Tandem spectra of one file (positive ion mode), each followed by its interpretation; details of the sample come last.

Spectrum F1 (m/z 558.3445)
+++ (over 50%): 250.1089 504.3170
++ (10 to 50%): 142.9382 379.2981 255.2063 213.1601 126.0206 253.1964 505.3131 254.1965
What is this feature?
Tentatively CC(CCCC(C)C1CCC2C3C(O)CC4CC(O)CCC4(C)C3CC(O)C12C)C(=O)NCCS(=O)(=O)O or a related isomer (C29H51NO7S, [M+H]+). Class: Steroids and steroid derivatives. (p = 0.51). Retention time: 5.3 min.
Ranked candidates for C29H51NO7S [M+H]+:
- CC(CCCC(C)C1CCC2C3C(O)CC4CC(O)CCC4(C)C3CC(O)C12C)C(=O)NCCS(=O)(=O)O (27%)
- CC(CCCC(C)C1C(O)CC2C3C(O)CC4CC(O)CCC4(C)C3CCC21C)C(=O)NCCS(=O)(=O)O (in silico) (6%)
- CC(CCCC(C)C1CCC2C3C(O)CC4CC(O)CC(O)C4(C)C3CCC12C)C(=O)NCCS(=O)(=O)O (5%)
- none of these (62%)
Fragment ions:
- m/z 504.3170 C29H46NO4S+ (loss of 3 H2O)
- m/z 379.2981 C27H39O+
- m/z 126.0206 C2H8NO3S+

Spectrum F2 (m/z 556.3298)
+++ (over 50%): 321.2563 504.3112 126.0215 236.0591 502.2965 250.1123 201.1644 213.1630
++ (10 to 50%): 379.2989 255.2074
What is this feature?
Ion C29H50NO7S+, likely [M+H]+ of C29H49NO7S; structure open. Class: Steroids and steroid derivatives. (p = 0.83). Retention time: 5.1 min.
Ranked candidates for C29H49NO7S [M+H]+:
- CC(C(=O)CCC(C)C1CCC2C3C(O)CC4CC(O)CCC4(C)C3CCC12C)C(=O)NCCS(=O)(=O)O (in silico) (23%)
- none of these (77%)
Fragment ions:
- m/z 502.2965 C29H44NO4S+ (loss of 3 H2O)
- m/z 250.1123 C10H20NO4S+
- m/z 236.0591 C8H14NO5S+
- m/z 213.1630 C16H21+
- m/z 201.1644 C15H21+
- m/z 126.0215 C2H8NO3S+

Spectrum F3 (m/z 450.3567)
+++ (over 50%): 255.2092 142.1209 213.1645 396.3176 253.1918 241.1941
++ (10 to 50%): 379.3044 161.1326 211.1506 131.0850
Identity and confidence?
Tentative composition C27H48NO4+. Another ion of the same compound would help confirm this. Retention time: 5.2 min.

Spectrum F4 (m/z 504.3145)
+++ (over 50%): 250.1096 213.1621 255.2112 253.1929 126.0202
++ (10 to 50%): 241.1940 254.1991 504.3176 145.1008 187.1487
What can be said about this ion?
Tentative composition C29H46NO4S+. Possibly formed in the source. (p = 0.62). Retention time: 4.8 min.
Fragment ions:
- m/z 504.3176 precursor
- m/z 253.1929 C19H25+
- m/z 250.1096 C10H20NO4S+
- m/z 241.1940 C18H25+
- m/z 213.1621 C16H21+
- m/z 187.1487 C14H19+
- m/z 145.1008 C11H13+
- m/z 126.0202 C2H8NO3S+

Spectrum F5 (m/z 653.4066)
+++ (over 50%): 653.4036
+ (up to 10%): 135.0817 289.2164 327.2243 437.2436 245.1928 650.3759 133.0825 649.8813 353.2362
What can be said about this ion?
Tentative composition C35H61ClNaO7+. The selected precursor is its M+2 isotope peak. Retention time: 7.8 min.

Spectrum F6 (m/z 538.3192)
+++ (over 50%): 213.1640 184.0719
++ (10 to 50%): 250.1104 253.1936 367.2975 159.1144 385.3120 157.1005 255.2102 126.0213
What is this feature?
No annotation. Retention time: 5.0 min.

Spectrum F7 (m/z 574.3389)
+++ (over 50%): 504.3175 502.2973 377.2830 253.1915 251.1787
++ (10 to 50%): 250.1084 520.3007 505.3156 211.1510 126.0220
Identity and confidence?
Ion C29H52NO8S+, likely [M+H]+ of C29H51NO8S; structure open. Class: Steroids and steroid derivatives. (p = 0.92). Retention time: 5.1 min.
Fragment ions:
- m/z 502.2973 C29H44NO4S+ (loss of H8O4)
- m/z 251.1787 C19H23+
- m/z 211.1510 C13H23S+
- m/z 126.0220 C2H8NO3S+

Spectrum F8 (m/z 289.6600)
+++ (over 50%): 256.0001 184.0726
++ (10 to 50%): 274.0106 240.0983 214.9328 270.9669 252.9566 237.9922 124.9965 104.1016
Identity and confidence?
Unassigned. Retention time: 6.1 min.

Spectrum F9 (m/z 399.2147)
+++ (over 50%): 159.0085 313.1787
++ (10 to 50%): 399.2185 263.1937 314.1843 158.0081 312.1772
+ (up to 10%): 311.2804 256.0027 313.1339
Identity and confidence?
Ion C19H36NaO5S+, likely [M+Na]+ of C19H36O5S; structure open. Class: Carboxylic acids and derivatives. Another ion of the same compound would help confirm this. (p = 0.78). Retention time: 6.7 min.

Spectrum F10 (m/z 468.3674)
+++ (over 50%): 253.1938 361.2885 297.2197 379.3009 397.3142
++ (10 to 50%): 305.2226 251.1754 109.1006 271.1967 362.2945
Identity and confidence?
Tentative composition C27H50NO5+. Retention time: 5.0 min.

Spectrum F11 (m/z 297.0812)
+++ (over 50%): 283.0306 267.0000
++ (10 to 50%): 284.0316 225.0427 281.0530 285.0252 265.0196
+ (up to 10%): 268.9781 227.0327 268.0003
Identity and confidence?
Tentative composition C14H12F3N2O2+. This scan alone may not settle the call. Some main peaks are unassigned, so the spectrum may be mixed. Retention time: 7.1 min.

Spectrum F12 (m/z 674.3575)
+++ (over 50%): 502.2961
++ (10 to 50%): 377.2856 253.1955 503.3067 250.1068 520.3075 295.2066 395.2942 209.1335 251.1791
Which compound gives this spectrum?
Not annotated. Retention time: 4.7 min.

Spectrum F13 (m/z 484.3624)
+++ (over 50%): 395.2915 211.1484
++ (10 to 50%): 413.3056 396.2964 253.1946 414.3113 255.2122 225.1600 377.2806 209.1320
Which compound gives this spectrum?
Tentatively CC(CCC(O)C(C)C(=O)O)C1CCC2C3C(O)CC4CC(O)CCC4(C)C3CC(O)C12C or a related isomer (C27H46O6, [M+NH4]+). Class: Steroids and steroid derivatives. (p = 0.58). Retention time: 5.1 min.
Ranked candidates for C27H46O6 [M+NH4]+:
- CC(CCC(O)C(C)C(=O)O)C1CCC2C3C(O)CC4CC(O)CCC4(C)C3CC(O)C12C (11%)
- CC(CCC(O)C(C)C1CCC2C3C(O)CC4CC(O)CCC4(C)C3CC(O)C12C)C(=O)O (4%)
- none of these (85%)
Fragment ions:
- m/z 413.3056 C27H41O3+ (loss of H9NO3)
- m/z 395.2915 C27H39O2+ (loss of H11NO4)
- m/z 255.2122 C19H27+
- m/z 253.1946 C19H25+
- m/z 211.1484 C16H19+
- m/z 209.1320 C16H17+

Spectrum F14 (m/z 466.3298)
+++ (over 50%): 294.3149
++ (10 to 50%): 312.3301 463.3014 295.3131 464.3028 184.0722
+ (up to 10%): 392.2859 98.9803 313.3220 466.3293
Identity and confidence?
Ion C23H49NO6P+, likely [M+H]+ of C23H48NO6P; structure open. This scan alone may not settle the call. (p = 0.86). Retention time: 6.6 min.
Fragment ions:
- m/z 466.3293 precursor
- m/z 294.3149 C20H40N+
- m/z 184.0722 C5H15NO4P+

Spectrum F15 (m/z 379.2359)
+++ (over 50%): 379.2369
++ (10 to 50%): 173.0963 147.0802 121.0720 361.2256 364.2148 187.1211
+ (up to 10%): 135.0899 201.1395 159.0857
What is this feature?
Tentative composition C24H31N2O2+. Class: Steroids and steroid derivatives. (p = 0.67). Retention time: 5.4 min.
Fragment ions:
- m/z 379.2369 precursor
- m/z 361.2256 C24H29N2O+ (loss of H2O)
- m/z 201.1395 C13H17N2+
- m/z 187.1211 C12H15N2+
- m/z 173.0963 C12H13O+
- m/z 147.0802 C10H11O+
- m/z 135.0899 C8H11N2+

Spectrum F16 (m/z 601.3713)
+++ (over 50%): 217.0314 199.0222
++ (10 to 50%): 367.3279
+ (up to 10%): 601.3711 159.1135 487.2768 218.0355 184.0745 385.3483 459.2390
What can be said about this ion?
Ion C33H54NaO8+, likely [M+Na]+ of C33H54O8; structure open. Class: Steroids and steroid derivatives. (p = 0.88). Retention time: 6.6 min.
Fragment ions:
- m/z 601.3711 precursor
- m/z 385.3483 C27H45O+
- m/z 217.0314 C6H10NaO7+

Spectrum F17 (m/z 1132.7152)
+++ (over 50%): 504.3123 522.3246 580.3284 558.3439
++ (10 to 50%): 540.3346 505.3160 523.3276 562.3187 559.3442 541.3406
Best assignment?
Ion formula C58H106N3O14S2+; adduct and structure open. Another ion of the same compound would help confirm this. Some main peaks are unassigned, so the spectrum may be mixed. Retention time: 4.8 min.

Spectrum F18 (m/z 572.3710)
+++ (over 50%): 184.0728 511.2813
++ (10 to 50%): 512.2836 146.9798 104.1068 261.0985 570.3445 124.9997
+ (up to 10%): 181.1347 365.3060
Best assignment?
Probably LPC 22:4, C30H54NO7P, as [M+H]+. (p = 0.81). Retention time: 6.2 min.
Fragment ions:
- m/z 365.3060 C23H41O3+
- m/z 184.0728 C5H15NO4P+
- m/z 124.9997 C2H6O4P+
- m/z 104.1068 C5H14NO+

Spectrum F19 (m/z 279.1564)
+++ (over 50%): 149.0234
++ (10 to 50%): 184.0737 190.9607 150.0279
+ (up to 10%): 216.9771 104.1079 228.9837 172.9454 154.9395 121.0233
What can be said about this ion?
Ion C16H23O4+, likely [M+H]+ of C16H22O4; structure open. Class: Benzene and substituted derivatives. (p = 0.77). Retention time: 6.4 min.
Fragment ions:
- m/z 149.0234 C8H5O3+

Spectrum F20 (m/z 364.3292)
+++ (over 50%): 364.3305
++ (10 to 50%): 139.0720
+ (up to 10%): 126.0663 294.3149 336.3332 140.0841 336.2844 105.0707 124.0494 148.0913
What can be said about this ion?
Mass differences fit CO to 336.3332. Small ions: 105.0707 C8H9+. Retention time: 6.9 min.

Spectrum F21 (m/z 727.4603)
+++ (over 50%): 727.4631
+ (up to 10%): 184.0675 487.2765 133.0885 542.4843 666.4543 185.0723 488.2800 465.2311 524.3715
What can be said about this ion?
Tentative composition C37H68NaO12+. Another ion of the same compound would help confirm this. (p = 0.61). Retention time: 6.5 min.
Fragment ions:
- m/z 727.4631 precursor
- m/z 487.2765 C21H43O12+

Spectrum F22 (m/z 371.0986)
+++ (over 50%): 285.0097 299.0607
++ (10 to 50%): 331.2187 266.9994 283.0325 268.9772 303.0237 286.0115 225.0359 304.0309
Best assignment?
Reads as siloxane background ion. (p = 0.95). Retention time: 7.1 min.

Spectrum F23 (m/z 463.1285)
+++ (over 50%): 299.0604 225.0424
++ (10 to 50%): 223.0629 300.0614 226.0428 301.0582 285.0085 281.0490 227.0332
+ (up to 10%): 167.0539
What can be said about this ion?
No annotation. Retention time: 7.1 min.

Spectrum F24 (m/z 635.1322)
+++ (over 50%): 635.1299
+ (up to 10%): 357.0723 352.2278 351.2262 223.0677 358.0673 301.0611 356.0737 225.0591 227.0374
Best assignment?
Unknown. Retention time: 7.5 min.

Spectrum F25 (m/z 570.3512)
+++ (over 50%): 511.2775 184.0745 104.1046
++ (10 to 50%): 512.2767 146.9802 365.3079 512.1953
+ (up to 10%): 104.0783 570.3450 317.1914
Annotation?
Tentatively the lipid LPC 20:2 (C28H54NO7P, [M+Na]+). (p = 0.50). Retention time: 6.2 min.
Fragment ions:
- m/z 570.3450 precursor
- m/z 512.2767 C24H44NNaO7P+ (loss of C4H10)
- m/z 511.2775 C25H45NaO7P+ (loss of C3H9N)
- m/z 184.0745 C12H10NO+
- m/z 146.9802 C2H5NaO4P+

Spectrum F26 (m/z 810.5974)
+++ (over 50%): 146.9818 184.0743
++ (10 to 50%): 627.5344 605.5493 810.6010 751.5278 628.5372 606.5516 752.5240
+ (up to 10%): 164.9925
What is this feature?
Ion formula C46H85NO8P+; adduct and structure open. Class: Glycerophospholipids. This scan alone may not settle the call. (p = 0.94). Retention time: 7.6 min.
Fragment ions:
- m/z 810.6010 precursor
- m/z 752.5240 C42H75NO8P+ (loss of C4H10)
- m/z 751.5278 C43H76O8P+ (loss of C3H9N)
- m/z 627.5344 C41H71O4+
- m/z 605.5493 C39H73O4+

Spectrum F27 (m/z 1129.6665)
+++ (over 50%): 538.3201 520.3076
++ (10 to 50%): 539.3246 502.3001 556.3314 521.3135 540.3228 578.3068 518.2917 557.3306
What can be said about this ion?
Tentative composition C58H101N2O15S2+. Another ion of the same compound would help confirm this. Some main peaks are unassigned, so the spectrum may be mixed. Retention time: 4.6 min.

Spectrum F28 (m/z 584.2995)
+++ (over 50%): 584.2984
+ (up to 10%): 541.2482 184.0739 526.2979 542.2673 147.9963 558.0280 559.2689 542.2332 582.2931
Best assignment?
Unknown. Retention time: 5.2 min.

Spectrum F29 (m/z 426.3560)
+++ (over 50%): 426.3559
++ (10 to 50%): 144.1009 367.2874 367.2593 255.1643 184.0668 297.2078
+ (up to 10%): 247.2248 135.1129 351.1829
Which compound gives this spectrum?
Tentative composition C25H48NO4+. Retention time: 6.2 min.

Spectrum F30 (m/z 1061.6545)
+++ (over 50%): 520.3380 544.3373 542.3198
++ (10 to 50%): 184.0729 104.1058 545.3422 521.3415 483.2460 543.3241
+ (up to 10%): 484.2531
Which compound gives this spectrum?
Tentative composition C52H100N2NaO14P2+. Some main peaks are unassigned, so the spectrum may be mixed. Retention time: 5.8 min.

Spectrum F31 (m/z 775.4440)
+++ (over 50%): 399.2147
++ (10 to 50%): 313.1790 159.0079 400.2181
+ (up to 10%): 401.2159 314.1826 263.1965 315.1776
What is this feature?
Tentative composition C38H72NaO10S2+. Another ion of the same compound would help confirm this. (p = 0.60). Retention time: 6.7 min.
Fragment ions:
- m/z 263.1965 C15H28NaO2+

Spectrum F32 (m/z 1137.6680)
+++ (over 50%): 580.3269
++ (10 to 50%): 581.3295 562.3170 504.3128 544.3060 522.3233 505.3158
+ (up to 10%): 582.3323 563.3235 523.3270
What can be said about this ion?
Tentative composition C58H102N2NaO14S2+. Some main peaks are unassigned, so the spectrum may be mixed. Retention time: 4.8 min.

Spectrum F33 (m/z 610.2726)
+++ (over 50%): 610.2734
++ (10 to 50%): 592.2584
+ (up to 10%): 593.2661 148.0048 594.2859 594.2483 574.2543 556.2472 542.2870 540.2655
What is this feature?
Mass differences fit 2 H2O to 574.2543. Retention time: 4.6 min.

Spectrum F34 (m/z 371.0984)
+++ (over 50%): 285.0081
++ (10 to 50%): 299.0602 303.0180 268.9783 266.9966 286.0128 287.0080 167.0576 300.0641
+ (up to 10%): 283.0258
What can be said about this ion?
Reads as siloxane background ion. (p = 0.95). Retention time: 7.7 min.

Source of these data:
Source given for the study: animalia
Acquired on: maXis
Preparation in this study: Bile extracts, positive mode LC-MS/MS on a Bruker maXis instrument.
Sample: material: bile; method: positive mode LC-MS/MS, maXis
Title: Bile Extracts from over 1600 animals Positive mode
